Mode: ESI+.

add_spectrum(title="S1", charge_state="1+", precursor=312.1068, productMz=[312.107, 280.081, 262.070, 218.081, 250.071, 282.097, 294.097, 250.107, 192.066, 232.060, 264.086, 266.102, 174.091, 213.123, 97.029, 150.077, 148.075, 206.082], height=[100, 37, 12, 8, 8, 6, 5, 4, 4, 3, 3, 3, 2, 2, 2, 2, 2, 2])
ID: Best ion formula, uncertain: C14H18NO7+. (p = 0.75). RT = 0.9 min.
Fragment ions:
97.029 = C5H5O2+
148.075 = C9H10NO+
150.077 = C5H12NO4+
174.091 = C11H12NO+
192.066 = C10H10NO3+
206.082 = C11H12NO3+
218.081 = C12H12NO3+
232.060 = C12H10NO4+
250.071 = C12H12NO5+
250.107 = C13H16NO4+
264.086 = C13H14NO5+
266.102 = C13H16NO5+
280.081 = C13H14NO6+
282.097 = C13H16NO6+
294.097 = C14H16NO6+
312.107 = precursor

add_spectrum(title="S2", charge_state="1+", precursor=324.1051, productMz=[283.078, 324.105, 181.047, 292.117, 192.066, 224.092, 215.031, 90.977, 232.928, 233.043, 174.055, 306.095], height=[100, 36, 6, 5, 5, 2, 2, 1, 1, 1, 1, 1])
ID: Best ion formula, uncertain: C13H19NNaO7+. This ion alone may not settle the call. (p = 0.82). RT = 2.5 min.
Fragment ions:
181.047 = C7H10NaO4+
192.066 = C10H10NO3+
283.078 = C11H16NaO7+
324.105 = precursor

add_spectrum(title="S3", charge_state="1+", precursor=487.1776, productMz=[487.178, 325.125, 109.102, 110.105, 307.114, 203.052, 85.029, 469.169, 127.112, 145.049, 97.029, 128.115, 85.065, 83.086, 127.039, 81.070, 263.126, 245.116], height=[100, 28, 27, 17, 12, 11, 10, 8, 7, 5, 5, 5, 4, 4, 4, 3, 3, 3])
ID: Neutral losses: C6H10O5 to 325.125, C6H12O6 to 307.114. Low-mass fragments fit 127.112 C8H15O+, 127.039 C6H7O3+, 109.102 C8H13+, 97.029 C5H5O2+, 85.065 C5H9O+, 85.029 C4H5O2+, 83.086 C6H11+, 81.070 C6H9+. No confident formula. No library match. RT = 2.7 min

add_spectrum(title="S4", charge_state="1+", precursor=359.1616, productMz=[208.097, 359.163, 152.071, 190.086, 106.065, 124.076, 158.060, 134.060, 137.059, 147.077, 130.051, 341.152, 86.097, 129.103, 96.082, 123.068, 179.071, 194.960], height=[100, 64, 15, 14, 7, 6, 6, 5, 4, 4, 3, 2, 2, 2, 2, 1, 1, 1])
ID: Low-mass fragments fit 152.071 C8H10NO2+, 124.076 C7H10NO+, 106.065 C7H8N+. No confident formula. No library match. RT = 1.0 min

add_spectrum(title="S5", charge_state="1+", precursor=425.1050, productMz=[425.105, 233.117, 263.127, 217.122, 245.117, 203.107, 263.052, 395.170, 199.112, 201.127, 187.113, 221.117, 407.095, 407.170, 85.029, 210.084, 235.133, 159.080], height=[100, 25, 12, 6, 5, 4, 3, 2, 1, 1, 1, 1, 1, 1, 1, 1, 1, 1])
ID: Neutral losses: C6H10O5 to 263.052. No confident formula. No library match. RT = 2.5 min

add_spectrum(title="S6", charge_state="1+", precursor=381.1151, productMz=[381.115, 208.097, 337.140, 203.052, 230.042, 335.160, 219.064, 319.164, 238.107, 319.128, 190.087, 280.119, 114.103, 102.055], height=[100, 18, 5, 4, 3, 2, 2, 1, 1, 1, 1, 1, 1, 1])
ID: Best ion formula, uncertain: C16H22NaO9+. A better scan would help confirm this. RT = 2.5 min

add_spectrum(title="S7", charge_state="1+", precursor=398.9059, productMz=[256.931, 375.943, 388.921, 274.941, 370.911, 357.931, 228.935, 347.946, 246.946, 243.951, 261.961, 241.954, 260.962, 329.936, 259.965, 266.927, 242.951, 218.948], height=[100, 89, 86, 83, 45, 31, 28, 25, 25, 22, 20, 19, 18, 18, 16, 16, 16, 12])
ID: Likely inorganic or metal-containing ion. (p = 0.80). RT = 0.5 min

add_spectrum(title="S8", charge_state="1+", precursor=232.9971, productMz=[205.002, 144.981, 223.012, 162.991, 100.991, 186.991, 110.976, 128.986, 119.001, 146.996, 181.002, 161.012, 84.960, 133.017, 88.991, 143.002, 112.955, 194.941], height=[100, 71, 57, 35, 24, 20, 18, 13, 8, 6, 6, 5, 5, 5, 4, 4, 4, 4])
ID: Probably not a sample metabolite as such: calcium adduct ion, CaC6H9O7+. (p = 0.89). RT = 0.9 min

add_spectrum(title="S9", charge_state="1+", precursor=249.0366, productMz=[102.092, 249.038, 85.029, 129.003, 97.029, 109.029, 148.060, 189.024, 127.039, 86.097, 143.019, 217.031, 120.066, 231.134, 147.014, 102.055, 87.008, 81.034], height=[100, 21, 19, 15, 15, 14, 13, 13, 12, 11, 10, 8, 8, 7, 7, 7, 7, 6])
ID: Low-mass fragments fit 127.039 C6H7O3+, 109.029 C6H5O2+, 97.029 C5H5O2+, 87.008 C3H3O3+, 85.029 C4H5O2+, 81.034 C5H5O+. Candidate ion formulas, none certain: C8H13N2O3S2+ (score 0.10, explains 71%). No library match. RT = 0.6 min

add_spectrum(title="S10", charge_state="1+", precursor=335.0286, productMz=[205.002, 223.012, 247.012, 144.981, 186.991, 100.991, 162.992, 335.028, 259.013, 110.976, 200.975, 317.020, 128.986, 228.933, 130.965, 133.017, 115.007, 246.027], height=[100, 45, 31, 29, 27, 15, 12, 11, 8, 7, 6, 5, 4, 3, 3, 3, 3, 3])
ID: Likely metal adduct ion. (p = 0.90). RT = 0.9 min

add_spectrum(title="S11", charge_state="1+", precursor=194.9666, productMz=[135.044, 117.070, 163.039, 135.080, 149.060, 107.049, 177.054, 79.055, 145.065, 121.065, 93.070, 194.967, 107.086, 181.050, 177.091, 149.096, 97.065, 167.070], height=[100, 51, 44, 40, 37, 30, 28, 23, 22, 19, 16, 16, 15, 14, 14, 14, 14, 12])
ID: No confident formula. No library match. RT = 0.7 min

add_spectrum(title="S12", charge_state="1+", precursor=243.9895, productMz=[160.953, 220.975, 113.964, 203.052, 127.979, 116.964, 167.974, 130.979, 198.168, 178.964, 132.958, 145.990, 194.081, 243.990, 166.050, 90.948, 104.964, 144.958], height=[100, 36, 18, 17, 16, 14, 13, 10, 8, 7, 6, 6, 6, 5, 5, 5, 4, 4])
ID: Likely inorganic or metal-containing ion. (p = 0.65). RT = 1.0 min

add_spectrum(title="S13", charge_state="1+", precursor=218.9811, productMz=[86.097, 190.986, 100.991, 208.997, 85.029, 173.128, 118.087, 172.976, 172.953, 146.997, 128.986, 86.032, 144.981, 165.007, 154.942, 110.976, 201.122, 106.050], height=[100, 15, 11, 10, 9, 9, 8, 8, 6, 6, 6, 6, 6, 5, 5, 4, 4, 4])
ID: Likely inorganic or metal-containing ion. A better scan would help confirm this. (p = 0.78). RT = 0.8 min

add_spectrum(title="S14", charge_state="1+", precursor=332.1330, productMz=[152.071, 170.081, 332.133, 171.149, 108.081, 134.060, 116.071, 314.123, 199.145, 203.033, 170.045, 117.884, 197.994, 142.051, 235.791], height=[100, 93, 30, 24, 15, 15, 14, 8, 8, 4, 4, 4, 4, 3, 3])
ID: Tentatively Pyridoxine + O-Hex, Cc1ncc(COC2OC(CO)C(O)C(O)C2O)c(CO)c1O or a related isomer (C14H21NO8, [M+H]+). (p = 0.59). RT = 0.8 min.
Chance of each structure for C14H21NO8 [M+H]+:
Pyridoxine + O-Hex, Cc1ncc(COC2OC(CO)C(O)C(O)C2O)c(CO)c1O 24%
not listed 76%
Fragment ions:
108.081 = C7H10N+
116.071 = C5H10NO2+
134.060 = C8H8NO+
152.071 = C8H10NO2+
170.081 = C8H12NO3+
203.033 = C11H7O4+
314.123 = C14H20NO7+
332.133 = precursor

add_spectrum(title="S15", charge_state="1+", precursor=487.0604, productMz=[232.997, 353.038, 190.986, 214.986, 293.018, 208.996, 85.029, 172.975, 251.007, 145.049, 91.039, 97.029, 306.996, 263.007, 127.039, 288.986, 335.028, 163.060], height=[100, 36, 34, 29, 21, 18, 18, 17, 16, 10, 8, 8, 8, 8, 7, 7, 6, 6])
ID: Low-mass fragments fit 163.060 C6H11O5+, 127.039 C6H7O3+, 97.029 C5H5O2+, 91.039 C3H7O3+, 85.029 C4H5O2+. No confident formula. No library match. RT = 0.8 min

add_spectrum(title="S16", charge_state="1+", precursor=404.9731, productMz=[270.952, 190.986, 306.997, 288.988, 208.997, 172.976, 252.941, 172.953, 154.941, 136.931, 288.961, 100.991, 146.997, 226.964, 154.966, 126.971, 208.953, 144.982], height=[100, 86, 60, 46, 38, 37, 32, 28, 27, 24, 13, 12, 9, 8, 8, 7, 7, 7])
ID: Likely inorganic or metal-containing ion. (p = 0.80). RT = 0.8 min

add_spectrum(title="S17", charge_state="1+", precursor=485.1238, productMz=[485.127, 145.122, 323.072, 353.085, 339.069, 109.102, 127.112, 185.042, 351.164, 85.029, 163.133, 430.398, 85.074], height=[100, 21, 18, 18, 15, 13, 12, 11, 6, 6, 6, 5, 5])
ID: Neutral losses: C6H10O5 to 323.072. Low-mass fragments fit 163.133 C8H19O3+, 145.122 C8H17O2+, 127.112 C8H15O+, 109.102 C8H13+, 85.029 C4H5O2+. No confident formula. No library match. RT = 2.5 min

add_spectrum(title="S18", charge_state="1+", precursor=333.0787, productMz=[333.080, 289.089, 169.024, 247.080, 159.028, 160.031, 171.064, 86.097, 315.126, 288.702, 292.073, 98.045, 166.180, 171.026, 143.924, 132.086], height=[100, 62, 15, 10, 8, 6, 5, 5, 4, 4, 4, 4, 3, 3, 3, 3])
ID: Neutral losses: CO2 to 289.089, C3H2O3 to 247.080. Candidate ion formulas, none certain: C17H17O5S+ (score 0.23, explains 38%). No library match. RT = 0.9 min

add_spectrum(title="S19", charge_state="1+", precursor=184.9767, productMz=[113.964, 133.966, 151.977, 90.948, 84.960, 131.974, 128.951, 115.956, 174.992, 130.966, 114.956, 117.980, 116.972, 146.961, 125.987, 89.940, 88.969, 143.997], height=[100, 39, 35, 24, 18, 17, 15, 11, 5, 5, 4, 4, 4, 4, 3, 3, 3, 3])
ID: Likely inorganic or metal-containing ion. (p = 0.80). RT = 0.8 min

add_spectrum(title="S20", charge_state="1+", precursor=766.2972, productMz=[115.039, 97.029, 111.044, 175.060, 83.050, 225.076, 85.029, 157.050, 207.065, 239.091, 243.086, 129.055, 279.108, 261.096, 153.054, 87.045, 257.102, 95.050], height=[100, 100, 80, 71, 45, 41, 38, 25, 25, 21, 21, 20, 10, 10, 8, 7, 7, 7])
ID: Ion C29H52NO22+, likely [M+NH4]+ of C29H48O22; structure open. (p = 0.73). RT = 2.6 min.
Fragment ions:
83.050 = C5H7O+
85.029 = C4H5O2+
87.045 = C4H7O2+
95.050 = C6H7O+
97.029 = C5H5O2+
111.044 = C6H7O2+
115.039 = C5H7O3+
129.055 = C6H9O3+
153.054 = C8H9O3+
157.050 = C7H9O4+
175.060 = C7H11O5+
207.065 = C11H11O4+
225.076 = C11H13O5+
239.091 = C12H15O5+
243.086 = C11H15O6+
257.102 = C12H17O6+
261.096 = C11H17O7+
279.108 = C11H19O8+

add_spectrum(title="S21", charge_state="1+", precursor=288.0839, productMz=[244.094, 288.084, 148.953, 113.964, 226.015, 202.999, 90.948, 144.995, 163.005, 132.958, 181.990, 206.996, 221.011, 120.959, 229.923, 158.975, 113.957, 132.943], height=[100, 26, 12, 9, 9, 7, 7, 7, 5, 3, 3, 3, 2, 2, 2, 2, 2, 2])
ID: Best ion formula, uncertain: C13H15NNaO5+. This ion alone may not settle the call. (p = 0.74). RT = 1.4 min.
Fragment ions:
244.094 = C12H15NNaO3+
288.084 = precursor

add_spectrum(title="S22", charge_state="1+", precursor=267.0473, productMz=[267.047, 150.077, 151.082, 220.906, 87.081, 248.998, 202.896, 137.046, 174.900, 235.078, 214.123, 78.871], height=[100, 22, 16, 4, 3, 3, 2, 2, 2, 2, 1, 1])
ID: Ion formula C10H12NaO7+; adduct and structure open. This ion alone may not settle the call. RT = 1.1 min

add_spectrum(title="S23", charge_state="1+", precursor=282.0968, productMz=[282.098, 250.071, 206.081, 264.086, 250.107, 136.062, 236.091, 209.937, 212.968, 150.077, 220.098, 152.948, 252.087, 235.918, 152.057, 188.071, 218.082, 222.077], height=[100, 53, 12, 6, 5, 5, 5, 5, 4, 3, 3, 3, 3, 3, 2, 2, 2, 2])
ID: Best ion formula, uncertain: C13H16NO6+. (p = 0.79). RT = 0.8 min.
Fragment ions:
150.077 = C5H12NO4+
206.081 = C11H12NO3+
220.098 = C12H14NO3+
250.071 = C12H12NO5+
252.087 = C12H14NO5+
264.086 = C13H14NO5+
282.098 = precursor

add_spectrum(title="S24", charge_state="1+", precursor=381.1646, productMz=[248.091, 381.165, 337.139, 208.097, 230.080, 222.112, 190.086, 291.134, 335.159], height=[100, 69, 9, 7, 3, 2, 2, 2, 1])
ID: Candidate ion formulas, none certain: C18H25N2O7+ (score 0.62, explains 81%). Top candidate: [M+H]+ of C18H24N2O7. Under C18H25N2O7+: peaks explained: 337.139 C16H21N2O6+, 248.091 C13H14NO4+, 208.097 C11H14NO3+. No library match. RT = 2.6 min

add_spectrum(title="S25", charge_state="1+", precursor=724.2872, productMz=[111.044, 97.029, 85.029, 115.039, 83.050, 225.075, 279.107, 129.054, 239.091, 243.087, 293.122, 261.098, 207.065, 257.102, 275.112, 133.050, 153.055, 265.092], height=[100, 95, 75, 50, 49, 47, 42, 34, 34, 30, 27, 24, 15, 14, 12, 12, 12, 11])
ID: Tentatively CC1OC(O)C(OC2OC(C)C(OC3OCC(O)C(OC4OCC(OC5OCC(O)C(O)C5O)C(O)C4O)C3O)C(O)C2O)C(O)C1O or a related isomer (C27H46O21, [M+NH4]+). Likely class: Organooxygen compounds. (p = 0.50). RT = 1.0 min.
Fragment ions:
83.050 = C5H7O+
85.029 = C4H5O2+
97.029 = C5H5O2+
111.044 = C6H7O2+
115.039 = C5H7O3+
129.054 = C6H9O3+
133.050 = C5H9O4+
153.055 = C8H9O3+
207.065 = C11H11O4+
225.075 = C11H13O5+
239.091 = C12H15O5+
243.087 = C11H15O6+
257.102 = C12H17O6+
261.098 = C11H17O7+
265.092 = C10H17O8+
275.112 = C12H19O7+
279.107 = C11H19O8+

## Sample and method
Species: Stachytarpheta cayennensis
Mass spectrometer: Q Exactive
Extract: methanol-water (4:1)
Latitude and longitude as deposited: 21.62 N, 158.02 W
Material: plant
Method: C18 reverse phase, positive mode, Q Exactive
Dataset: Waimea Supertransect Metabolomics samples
